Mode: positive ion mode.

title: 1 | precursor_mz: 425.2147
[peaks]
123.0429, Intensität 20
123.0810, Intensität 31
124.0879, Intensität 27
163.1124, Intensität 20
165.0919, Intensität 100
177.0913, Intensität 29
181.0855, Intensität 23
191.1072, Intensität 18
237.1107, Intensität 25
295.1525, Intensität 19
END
Ion C20H34NaO8+, likely [M+Na]+ of C20H34O8; structure open. A better scan would help confirm this. Confidence 0.83. Eluted at 633 s.
Assigned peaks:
  163.1124: C11H15O+
  165.0919: C10H13O2+
  181.0855: C8H14NaO3+
  295.1525: C14H24NaO5+

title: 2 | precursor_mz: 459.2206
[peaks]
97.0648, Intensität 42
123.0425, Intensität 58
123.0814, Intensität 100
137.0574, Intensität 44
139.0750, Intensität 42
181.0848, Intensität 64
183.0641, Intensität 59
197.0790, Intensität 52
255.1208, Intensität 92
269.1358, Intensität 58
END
No confident match or formula. Eluted at 635 s.

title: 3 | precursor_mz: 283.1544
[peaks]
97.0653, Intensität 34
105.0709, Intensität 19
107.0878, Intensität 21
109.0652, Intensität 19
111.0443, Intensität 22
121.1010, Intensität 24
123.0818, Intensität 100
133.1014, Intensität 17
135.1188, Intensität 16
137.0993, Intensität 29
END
Likely artemisinin, CC1CCC2C(C)C(=O)OC3OC4(C)CCC1C32OO4 (C15H22O5, [M+H]+). Confidence 0.71. Eluted at 637 s.
Possible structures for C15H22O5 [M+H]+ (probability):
  artemisinin, CC1CCC2C(C)C(=O)OC3OC4(C)CCC1C32OO4: 0.71
  CC1CCC2CC(=O)OC3(C)OC4(C)CCC1C23OO4: 0.05
  CC1CCC23OOC(C)(O2)C2OC3(C1)C(C)C(=O)C2C: 0.04
  CC1COC2OC3(C)CCC4C(C)C(=O)CC1C24OO3: 0.03
  other: 0.17
Assigned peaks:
  97.0653: C6H9O+
  105.0709: C8H9+
  107.0878: C8H11+
  109.0652: C7H9O+
  111.0443: C6H7O2+
  121.1010: C9H13+
  133.1014: C10H13+
  135.1188: C10H15+

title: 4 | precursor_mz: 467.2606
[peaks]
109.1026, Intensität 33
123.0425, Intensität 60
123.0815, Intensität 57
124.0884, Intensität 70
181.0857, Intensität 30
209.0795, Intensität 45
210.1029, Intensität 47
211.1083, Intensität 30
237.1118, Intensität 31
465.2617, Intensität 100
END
By mass alone: 109.1026 C8H13+. Eluted at 643 s.

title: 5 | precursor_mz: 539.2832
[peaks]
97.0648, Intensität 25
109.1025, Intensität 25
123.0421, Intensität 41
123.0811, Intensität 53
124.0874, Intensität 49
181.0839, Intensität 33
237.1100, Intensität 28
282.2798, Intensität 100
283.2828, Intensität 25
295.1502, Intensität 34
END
By mass alone: 109.1025 C8H13+. Eluted at 645 s.

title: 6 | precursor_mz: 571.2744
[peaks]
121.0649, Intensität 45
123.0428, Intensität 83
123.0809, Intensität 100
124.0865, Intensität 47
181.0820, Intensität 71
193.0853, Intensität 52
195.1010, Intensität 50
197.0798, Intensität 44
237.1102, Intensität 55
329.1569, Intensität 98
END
Unassigned. Eluted at 646 s.

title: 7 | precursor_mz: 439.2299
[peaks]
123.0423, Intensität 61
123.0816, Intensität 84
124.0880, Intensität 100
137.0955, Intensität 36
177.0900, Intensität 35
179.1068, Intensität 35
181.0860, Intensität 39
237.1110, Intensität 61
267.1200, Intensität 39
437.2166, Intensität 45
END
No confident match or formula. Eluted at 648 s.

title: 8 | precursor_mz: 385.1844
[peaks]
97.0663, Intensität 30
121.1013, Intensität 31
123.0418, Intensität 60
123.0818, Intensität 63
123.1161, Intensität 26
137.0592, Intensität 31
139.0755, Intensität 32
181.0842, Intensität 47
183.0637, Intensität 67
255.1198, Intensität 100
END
Unassigned. Eluted at 650 s.

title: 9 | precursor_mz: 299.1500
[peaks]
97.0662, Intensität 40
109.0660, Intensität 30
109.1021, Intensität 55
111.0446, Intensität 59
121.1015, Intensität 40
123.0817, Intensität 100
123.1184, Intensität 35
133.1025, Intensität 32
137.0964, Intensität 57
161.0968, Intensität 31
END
Tentative composition C15H23O6+. Confidence 0.75. Eluted at 653 s.
Assigned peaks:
  97.0662: C6H9O+
  109.0660: C7H9O+
  109.1021: C8H13+
  111.0446: C6H7O2+
  121.1015: C9H13+
  123.1184: C9H15+
  133.1025: C10H13+
  137.0964: C9H13O+
  161.0968: C11H13O+

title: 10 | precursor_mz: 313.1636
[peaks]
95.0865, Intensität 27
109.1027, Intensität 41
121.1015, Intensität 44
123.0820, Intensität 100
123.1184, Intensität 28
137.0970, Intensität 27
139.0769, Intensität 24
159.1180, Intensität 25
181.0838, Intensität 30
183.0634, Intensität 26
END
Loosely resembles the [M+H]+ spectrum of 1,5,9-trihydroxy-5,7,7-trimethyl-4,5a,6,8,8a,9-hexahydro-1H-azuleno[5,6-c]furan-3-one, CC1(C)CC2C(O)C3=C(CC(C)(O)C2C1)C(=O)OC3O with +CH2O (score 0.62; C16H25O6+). By mass alone: 159.1180 C12H15+, 123.1184 C9H15+, 109.1027 C8H13+, 95.0865 C7H11+. Eluted at 654 s.

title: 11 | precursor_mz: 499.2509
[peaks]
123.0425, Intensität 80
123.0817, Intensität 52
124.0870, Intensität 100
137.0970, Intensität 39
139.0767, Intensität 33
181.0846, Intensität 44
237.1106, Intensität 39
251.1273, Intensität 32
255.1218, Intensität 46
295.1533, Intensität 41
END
Tentative composition C23H40NaO10+. Confidence 0.56. Eluted at 656 s.
Assigned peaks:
  137.0970: C9H13O+
  139.0767: C8H11O2+
  181.0846: C8H14NaO3+
  251.1273: C12H20NaO4+
  295.1533: C14H24NaO5+

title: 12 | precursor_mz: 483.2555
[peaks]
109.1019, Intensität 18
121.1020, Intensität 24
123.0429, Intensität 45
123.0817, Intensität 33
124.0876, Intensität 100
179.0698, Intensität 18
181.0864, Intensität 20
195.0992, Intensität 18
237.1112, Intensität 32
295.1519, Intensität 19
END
By mass alone: 121.1020 C9H13+, 109.1019 C8H13+. Eluted at 656 s.

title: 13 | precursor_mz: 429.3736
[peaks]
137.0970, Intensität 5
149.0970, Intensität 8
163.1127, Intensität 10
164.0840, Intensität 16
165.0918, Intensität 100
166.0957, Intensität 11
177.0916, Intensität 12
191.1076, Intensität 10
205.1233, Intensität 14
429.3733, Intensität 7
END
Ion C29H49O2+, likely [M+H]+ of C29H48O2; structure open. Class: Prenol lipids. Confidence 0.74. Eluted at 659 s.
Possible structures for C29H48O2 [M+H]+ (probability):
  C=C(C)CCCC(C)CCCC(C)CCCC1(C)CCc2c(C)c(O)c(C)c(C)c2O1: 0.30
  C=C(C)C(CCC(C)CCCC(C)C)CCC1(C)CCc2c(C)c(O)c(C)c(C)c2O1: 0.03
  other: 0.67
Assigned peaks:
  137.0970: C9H13O+
  149.0970: C10H13O+
  163.1127: C11H15O+
  165.0918: C10H13O2+
  177.0916: C11H13O2+
  191.1076: C12H15O2+
  205.1233: C13H17O2+
  429.3733: precursor

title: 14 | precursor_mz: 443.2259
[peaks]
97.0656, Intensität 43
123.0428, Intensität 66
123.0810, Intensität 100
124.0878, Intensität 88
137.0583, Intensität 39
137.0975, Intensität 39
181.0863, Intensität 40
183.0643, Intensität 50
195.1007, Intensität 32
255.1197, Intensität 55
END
Tentative composition C20H36NaO9+. A better scan would help confirm this. Confidence 0.69. Eluted at 659 s.
Assigned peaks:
  97.0656: C6H9O+
  137.0975: C9H13O+
  183.0643: C7H12NaO4+

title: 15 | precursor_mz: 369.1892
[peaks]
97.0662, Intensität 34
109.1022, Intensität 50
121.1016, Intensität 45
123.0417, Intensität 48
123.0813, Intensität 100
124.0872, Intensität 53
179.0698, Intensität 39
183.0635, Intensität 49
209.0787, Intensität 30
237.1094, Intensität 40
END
Tentative composition C17H30NaO7+. Another ion of the same compound would help confirm this. Confidence 0.65. Eluted at 662 s.
Assigned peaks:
  97.0662: C6H9O+
  109.1022: C8H13+
  121.1016: C9H13+
  183.0635: C7H12NaO4+

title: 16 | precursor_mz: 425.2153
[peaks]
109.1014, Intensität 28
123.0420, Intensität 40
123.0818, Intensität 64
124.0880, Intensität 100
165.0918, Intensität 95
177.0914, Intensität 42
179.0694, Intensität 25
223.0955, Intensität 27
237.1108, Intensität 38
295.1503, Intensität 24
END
Ion C20H34NaO8+, likely [M+Na]+ of C20H34O8; structure open. A better scan would help confirm this. Confidence 0.86. Eluted at 664 s.
Assigned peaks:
  109.1014: C8H13+
  165.0918: C10H13O2+
  223.0955: C10H16NaO4+

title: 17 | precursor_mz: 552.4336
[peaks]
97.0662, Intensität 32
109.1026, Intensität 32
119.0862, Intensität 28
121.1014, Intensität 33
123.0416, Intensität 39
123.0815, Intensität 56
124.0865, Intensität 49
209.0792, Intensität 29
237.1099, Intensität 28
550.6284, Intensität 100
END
By mass alone: 109.1026 C8H13+. Eluted at 667 s.

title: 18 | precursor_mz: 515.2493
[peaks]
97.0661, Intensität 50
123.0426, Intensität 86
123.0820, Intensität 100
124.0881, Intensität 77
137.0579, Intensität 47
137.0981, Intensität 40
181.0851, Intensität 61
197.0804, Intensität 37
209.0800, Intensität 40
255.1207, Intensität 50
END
Tentative composition C21H35N6O9+. The call may need more than this one scan. Confidence 0.69. Eluted at 667 s.
Assigned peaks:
  97.0661: C6H9O+
  124.0881: C6H10N3+
  137.0981: C9H13O+
  181.0851: C6H9N6O+

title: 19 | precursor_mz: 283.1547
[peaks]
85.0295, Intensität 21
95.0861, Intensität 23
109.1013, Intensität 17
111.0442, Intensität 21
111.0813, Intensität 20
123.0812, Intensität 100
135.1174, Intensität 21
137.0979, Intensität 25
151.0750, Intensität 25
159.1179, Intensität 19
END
Likely artemisinin, CC1CCC2C(C)C(=O)OC3OC4(C)CCC1C32OO4 (C15H22O5, [M+H]+). Confidence 0.71. Eluted at 674 s.
Possible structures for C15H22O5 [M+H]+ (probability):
  artemisinin, CC1CCC2C(C)C(=O)OC3OC4(C)CCC1C32OO4: 0.71
  CC1CCC2CC(=O)OC3(C)OC4(C)CCC1C23OO4: 0.05
  CC1CCC23OOC(C)(O2)C2OC3(C1)C(C)C(=O)C2C: 0.04
  CC1COC2OC3(C)CCC4C(C)C(=O)CC1C24OO3: 0.03
  other: 0.17
Assigned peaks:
  85.0295: C4H5O2+
  95.0861: C7H11+
  109.1013: C8H13+
  111.0442: C6H7O2+
  111.0813: C7H11O+
  135.1174: C10H15+
  137.0979: C9H13O+
  159.1179: C12H15+

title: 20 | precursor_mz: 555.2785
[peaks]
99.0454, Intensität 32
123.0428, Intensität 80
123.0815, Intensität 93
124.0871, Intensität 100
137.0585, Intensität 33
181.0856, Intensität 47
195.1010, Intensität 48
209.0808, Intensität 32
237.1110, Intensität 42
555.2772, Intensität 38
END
No annotation. Eluted at 675 s.

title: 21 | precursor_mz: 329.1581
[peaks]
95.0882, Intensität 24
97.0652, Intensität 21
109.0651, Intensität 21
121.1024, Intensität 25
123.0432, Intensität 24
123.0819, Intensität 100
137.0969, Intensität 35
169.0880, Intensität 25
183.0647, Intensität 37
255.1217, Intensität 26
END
By mass alone: 121.1024 C9H13+. Eluted at 678 s.

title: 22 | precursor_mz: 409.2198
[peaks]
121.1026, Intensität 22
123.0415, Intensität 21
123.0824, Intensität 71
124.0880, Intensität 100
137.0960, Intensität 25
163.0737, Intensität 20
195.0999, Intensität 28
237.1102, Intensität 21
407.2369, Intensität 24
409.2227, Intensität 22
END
Tentative composition C20H34NaO7+. The call may need more than this one scan. Confidence 0.72. Eluted at 680 s.
Assigned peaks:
  121.1026: C9H13+
  163.0737: C8H12NaO2+
  409.2227: precursor

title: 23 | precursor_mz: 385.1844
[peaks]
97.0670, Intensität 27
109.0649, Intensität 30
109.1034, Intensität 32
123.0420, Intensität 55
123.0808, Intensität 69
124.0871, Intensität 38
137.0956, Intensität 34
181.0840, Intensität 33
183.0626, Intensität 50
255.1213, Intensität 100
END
By mass alone: 109.1034 C8H13+, 97.0670 C6H9O+. Eluted at 682 s.

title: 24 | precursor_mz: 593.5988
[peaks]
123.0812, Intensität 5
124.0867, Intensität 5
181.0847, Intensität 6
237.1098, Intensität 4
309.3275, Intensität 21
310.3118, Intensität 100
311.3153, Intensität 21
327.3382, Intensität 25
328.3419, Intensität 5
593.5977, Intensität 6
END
[M+H]+ of C38H76N2O2; probably CCCCCCCCCCCCCCCCCC(=O)NCCNC(=O)CCCCCCCCCCCCCCCCC or a near isomer. Confidence 0.72. Eluted at 685 s.
Possible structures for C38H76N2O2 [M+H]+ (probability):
  CCCCCCCCCCCCCCCCCC(=O)NCCNC(=O)CCCCCCCCCCCCCCCCC: 0.72
  other: 0.28
Assigned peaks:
  309.3275: C20H41N2+
  310.3118: C20H40NO+
  327.3382: C20H43N2O+
  593.5977: precursor

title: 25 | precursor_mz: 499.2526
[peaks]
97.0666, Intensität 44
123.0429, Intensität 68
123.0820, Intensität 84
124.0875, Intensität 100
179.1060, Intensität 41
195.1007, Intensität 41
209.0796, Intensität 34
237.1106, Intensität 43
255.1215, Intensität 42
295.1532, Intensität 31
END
Tentative composition C23H40NaO10+. Confidence 0.56. Eluted at 688 s.
Assigned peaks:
  97.0666: C6H9O+
  179.1060: C9H16NaO2+
  295.1532: C14H24NaO5+

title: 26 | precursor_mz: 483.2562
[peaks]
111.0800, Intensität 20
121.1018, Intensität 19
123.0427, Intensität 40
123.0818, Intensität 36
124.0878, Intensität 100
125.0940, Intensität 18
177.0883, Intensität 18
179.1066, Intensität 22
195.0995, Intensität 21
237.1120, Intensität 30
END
Not annotated. Eluted at 689 s.

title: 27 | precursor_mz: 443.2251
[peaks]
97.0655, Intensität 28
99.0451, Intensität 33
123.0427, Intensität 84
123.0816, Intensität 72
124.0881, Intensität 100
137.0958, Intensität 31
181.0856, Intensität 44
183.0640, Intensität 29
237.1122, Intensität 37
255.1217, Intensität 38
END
Tentative composition C20H36NaO9+. Another ion of the same compound would help confirm this. Confidence 0.72. Eluted at 692 s.
Assigned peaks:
  97.0655: C6H9O+
  99.0451: C5H7O2+
  137.0958: C7H14NaO+
  181.0856: C8H14NaO3+
  183.0640: C7H12NaO4+

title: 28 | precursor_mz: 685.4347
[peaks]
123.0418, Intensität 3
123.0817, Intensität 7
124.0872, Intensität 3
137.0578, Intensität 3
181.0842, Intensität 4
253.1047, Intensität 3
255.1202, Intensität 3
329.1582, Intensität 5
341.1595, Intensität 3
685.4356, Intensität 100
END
No annotation. Eluted at 692 s.

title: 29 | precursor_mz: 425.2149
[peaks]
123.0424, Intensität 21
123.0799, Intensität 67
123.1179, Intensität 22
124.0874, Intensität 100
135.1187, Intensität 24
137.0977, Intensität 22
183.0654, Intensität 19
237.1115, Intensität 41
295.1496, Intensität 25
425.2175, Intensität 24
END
Ion C20H34NaO8+, likely [M+Na]+ of C20H34O8; structure open. A better scan would help confirm this. Confidence 0.85. Eluted at 695 s.
Assigned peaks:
  123.1179: C9H15+
  135.1187: C10H15+
  137.0977: C9H13O+
  425.2175: precursor

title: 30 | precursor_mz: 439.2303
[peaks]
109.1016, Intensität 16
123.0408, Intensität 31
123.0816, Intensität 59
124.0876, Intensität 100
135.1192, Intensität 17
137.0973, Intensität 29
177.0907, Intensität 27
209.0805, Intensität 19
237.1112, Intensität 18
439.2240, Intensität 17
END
By mass alone: 135.1192 C10H15+. Eluted at 699 s.

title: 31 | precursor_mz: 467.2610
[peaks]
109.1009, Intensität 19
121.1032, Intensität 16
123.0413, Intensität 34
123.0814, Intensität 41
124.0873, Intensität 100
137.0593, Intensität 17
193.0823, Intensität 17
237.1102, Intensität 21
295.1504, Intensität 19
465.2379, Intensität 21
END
By mass alone: 121.1032 C9H13+. Eluted at 703 s.

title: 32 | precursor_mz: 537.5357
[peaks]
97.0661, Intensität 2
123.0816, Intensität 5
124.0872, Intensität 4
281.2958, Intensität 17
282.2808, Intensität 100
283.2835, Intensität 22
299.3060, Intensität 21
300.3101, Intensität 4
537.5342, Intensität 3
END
Tentatively N-[2-(hexadecanoylamino)ethyl]hexadecanamide, CCCCCCCCCCCCCCCC(=O)NCCNC(=O)CCCCCCCCCCCCCCC or a related isomer (C34H68N2O2, [M+H]+). Class: Fatty Acyls. Confidence 0.67. Eluted at 704 s.
Possible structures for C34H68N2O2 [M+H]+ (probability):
  N-[2-(hexadecanoylamino)ethyl]hexadecanamide, CCCCCCCCCCCCCCCC(=O)NCCNC(=O)CCCCCCCCCCCCCCC: 0.67
  other: 0.33
Assigned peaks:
  281.2958: C18H37N2+
  282.2808: C18H36NO+
  299.3060: C18H39N2O+
  537.5342: precursor

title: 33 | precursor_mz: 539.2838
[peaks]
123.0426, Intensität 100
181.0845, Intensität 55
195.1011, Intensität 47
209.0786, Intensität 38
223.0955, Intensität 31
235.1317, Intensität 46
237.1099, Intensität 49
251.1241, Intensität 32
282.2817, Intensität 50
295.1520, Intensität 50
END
Unknown. Eluted at 740 s.

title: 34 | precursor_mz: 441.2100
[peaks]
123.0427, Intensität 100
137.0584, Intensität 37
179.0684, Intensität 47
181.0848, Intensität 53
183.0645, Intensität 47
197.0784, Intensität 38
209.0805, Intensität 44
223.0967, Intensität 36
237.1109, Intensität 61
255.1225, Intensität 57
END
Ion C20H34NaO9+, likely [M+Na]+ of C20H34O9; structure open. A better scan would help confirm this. Confidence 0.72. Eluted at 741 s.
Assigned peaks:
  181.0848: C8H14NaO3+
  183.0645: C7H12NaO4+

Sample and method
Organism listed for the study: Homo sapiens
Mass spectrometer: maXis
Sample: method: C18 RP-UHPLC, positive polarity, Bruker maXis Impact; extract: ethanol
Data set: CIAO C18-LC-MS/MS Positive Polarity
